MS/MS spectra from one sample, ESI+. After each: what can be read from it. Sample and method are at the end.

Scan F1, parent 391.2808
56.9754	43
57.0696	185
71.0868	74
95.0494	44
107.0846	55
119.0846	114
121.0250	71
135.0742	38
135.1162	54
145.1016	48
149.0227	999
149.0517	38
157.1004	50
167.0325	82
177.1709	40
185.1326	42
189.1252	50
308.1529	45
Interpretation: Best ion formula, uncertain: C24H39O4+. Likely class: Benzene and substituted derivatives. (p = 0.69). Retention 22.8 min.
Annotated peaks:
  57.0696 = C4H9+
  95.0494 = C6H7O+
  107.0846 = C8H11+
  119.0846 = C9H11+
  135.1162 = C10H15+
  145.1016 = C11H13+
  149.0227 = C8H5O3+
  157.1004 = C12H13+
  167.0325 = C8H7O4+
  185.1326 = C14H17+

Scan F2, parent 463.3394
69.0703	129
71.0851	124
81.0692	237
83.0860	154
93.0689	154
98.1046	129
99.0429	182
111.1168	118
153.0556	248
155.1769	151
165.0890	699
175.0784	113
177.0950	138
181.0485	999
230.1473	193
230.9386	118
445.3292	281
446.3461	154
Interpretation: Composition C28H47O5+; not identified further. Retention 22.8 min.

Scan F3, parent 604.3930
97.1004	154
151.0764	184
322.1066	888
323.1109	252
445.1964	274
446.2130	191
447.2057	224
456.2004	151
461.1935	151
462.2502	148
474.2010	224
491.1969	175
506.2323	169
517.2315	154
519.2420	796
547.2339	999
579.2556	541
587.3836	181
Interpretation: Low-mass fragments fit 97.1004 C7H13+. No formula scored well. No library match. Retention 23.0 min.

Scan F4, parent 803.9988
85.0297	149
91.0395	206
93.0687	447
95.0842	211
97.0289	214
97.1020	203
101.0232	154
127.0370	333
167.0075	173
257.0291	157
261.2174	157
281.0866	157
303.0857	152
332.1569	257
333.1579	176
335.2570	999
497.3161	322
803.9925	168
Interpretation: Low-mass fragments fit 101.0232 C4H5O3+, 93.0687 C7H9+, 91.0395 C3H7O3+. No formula scored well. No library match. Retention 23.8 min.

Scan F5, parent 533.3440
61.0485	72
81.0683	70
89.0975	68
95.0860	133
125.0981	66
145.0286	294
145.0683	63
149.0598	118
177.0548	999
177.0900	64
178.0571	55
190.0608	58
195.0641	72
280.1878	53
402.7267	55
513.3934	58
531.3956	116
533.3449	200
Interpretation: Best ion formula, uncertain: C31H49O7+. (p = 0.63). Retention 23.8 min.
Candidates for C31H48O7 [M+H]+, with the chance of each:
  CCCCCCCCC=CCCCCCCCC(=O)OCC(O)COC(=O)C=Cc1ccc(O)c(OC)c1: 0.30
  CCCCCCCCC=CCCCCCCCC(=O)OC(CO)COC(=O)C=Cc1ccc(O)c(OC)c1: 0.16
  something else: 0.54
Annotated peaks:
  95.0860 = C7H11+
  145.0286 = C9H5O2+
  149.0598 = C9H9O2+
  177.0548 = C10H9O3+
  177.0900 = C11H13O2+
  195.0641 = C10H11O4+
  533.3449 = C31H49O7+ (precursor)

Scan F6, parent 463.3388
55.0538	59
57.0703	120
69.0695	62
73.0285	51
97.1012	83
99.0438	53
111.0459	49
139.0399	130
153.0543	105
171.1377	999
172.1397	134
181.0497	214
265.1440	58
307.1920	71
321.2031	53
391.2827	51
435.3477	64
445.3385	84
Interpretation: Best ion formula, uncertain: C28H47O5+. (p = 0.81). Retention 24.4 min.
Annotated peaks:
  55.0538 = C4H7+
  57.0703 = C4H9+
  69.0695 = C5H9+
  73.0285 = C3H5O2+
  97.1012 = C7H13+
  99.0438 = C5H7O2+
  153.0543 = C8H9O3+
  171.1377 = C10H19O2+
  181.0497 = C9H9O4+
  391.2827 = C24H39O4+ (loss of C4H8O)

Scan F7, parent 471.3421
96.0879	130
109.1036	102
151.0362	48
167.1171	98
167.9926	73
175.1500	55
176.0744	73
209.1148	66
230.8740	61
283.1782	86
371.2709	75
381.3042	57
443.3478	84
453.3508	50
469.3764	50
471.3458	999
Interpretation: Best ion formula, uncertain: C30H47O4+. This scan alone may not settle the call. Retention 24.4 min.

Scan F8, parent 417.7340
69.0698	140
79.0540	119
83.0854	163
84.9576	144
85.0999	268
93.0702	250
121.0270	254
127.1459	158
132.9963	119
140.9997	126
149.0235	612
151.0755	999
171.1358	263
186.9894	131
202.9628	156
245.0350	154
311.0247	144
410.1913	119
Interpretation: Low-mass fragments fit 151.0755 C9H11O2+, 93.0702 C7H9+, 83.0854 C6H11+, 79.0540 C6H7+, 69.0698 C5H9+. No formula scored well. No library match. Retention 24.5 min.

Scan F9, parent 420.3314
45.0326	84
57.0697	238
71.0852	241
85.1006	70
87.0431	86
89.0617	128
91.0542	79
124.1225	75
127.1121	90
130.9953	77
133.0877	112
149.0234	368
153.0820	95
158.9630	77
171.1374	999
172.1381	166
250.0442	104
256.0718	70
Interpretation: [M+NH4]+ of C22H42O6; a weak lead is Span 40, CCCCCCCCCCCCCCCC(=O)OCC(O)C1OCC(O)C1O or something close to it. This scan alone may not settle the call. (p = 0.52). Retention 24.6 min.
Candidates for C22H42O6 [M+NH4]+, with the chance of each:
  Span 40, CCCCCCCCCCCCCCCC(=O)OCC(O)C1OCC(O)C1O: 0.52
  Triethylene glycol bis(2-ethylhexanoate), CCCCC(CC)C(=O)OCCOCCOCCOC(=O)C(CC)CCCC: 0.06
  something else: 0.42
Annotated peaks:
  45.0326 = C2H5O+
  57.0697 = C4H9+
  71.0852 = C5H11+
  85.1006 = C6H13+
  87.0431 = C4H7O2+
  91.0542 = C7H7+
  127.1121 = C8H15O+
  171.1374 = C10H19O2+

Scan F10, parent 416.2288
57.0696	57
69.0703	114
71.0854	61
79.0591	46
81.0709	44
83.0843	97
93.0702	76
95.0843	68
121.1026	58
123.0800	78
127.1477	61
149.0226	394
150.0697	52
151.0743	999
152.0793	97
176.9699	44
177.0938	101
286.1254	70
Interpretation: Low-mass fragments fit 127.1477 C9H19+, 123.0800 C8H11O+, 93.0702 C7H9+, 71.0854 C5H11+, 69.0703 C5H9+, 57.0696 C4H9+. No formula scored well. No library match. Retention 24.8 min.

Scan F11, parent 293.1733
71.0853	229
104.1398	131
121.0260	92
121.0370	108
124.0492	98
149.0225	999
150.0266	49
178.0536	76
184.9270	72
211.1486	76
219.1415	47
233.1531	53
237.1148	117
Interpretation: Best ion formula, uncertain: C17H25O4+. Likely class: Benzene and substituted derivatives. This scan alone may not settle the call. (p = 0.69). Retention 24.8 min.
Candidates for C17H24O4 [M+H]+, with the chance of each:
  monoisononyl phthalate, CC(C)CCCCCCOC(=O)c1ccccc1C(=O)O: 0.07
  2-(4-methyloctoxycarbonyl)benzoic acid, CCCCC(C)CCCOC(=O)c1ccccc1C(=O)O: 0.04
  2-nonoxycarbonylbenzoic acid, CCCCCCCCCOC(=O)c1ccccc1C(=O)O: 0.04
  something else: 0.85
Annotated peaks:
  71.0853 = C5H11+
  149.0225 = C8H5O3+
  233.1531 = C15H21O2+ (loss of C2H4O2)

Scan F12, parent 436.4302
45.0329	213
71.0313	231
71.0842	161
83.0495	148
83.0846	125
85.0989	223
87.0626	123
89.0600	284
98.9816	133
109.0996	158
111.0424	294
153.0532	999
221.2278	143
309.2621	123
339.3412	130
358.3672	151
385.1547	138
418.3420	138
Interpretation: Low-mass fragments fit 89.0600 C4H9O2+, 83.0846 C6H11+, 83.0495 C5H7O+, 45.0329 C2H5O+. Possible markers: 89.0600 (polyethylene glycol unit). No formula scored well. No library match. Retention 25.0 min.

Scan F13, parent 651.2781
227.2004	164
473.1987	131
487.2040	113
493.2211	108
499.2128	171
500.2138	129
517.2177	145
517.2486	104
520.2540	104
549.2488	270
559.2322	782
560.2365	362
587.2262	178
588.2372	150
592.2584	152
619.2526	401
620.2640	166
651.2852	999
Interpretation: Mass differences fit CH4O to 619.2526. No formula scored well. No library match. Retention 25.5 min.

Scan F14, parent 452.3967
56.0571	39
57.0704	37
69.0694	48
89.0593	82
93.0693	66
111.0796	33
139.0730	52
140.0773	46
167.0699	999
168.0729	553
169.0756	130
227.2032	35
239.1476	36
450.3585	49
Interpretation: Low-mass fragments fit 93.0693 C7H9+, 89.0593 C4H9O2+. No formula scored well. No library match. Retention 25.6 min.

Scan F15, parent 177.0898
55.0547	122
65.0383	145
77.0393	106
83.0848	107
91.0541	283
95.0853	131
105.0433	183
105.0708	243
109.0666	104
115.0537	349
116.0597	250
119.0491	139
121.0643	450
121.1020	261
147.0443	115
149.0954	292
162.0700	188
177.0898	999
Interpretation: Best ion formula, uncertain: C11H13O2+. Retention 25.7 min.

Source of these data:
Sample origin: Nepenthes x ventrata
Acquired on: Bruker Daltonics maXis series
Study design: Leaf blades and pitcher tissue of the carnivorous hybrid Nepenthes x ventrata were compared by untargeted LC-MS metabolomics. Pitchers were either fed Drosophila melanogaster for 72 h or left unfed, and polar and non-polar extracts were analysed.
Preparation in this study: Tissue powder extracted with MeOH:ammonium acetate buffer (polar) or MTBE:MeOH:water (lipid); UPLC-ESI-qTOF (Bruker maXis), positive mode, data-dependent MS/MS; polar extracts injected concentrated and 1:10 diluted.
This injection: method: concentrated injection, positive mode; time: 72 h; treatment: fed Drosophila melanogaster; extract: polar (methanol buffer); material: leaf blade
Project: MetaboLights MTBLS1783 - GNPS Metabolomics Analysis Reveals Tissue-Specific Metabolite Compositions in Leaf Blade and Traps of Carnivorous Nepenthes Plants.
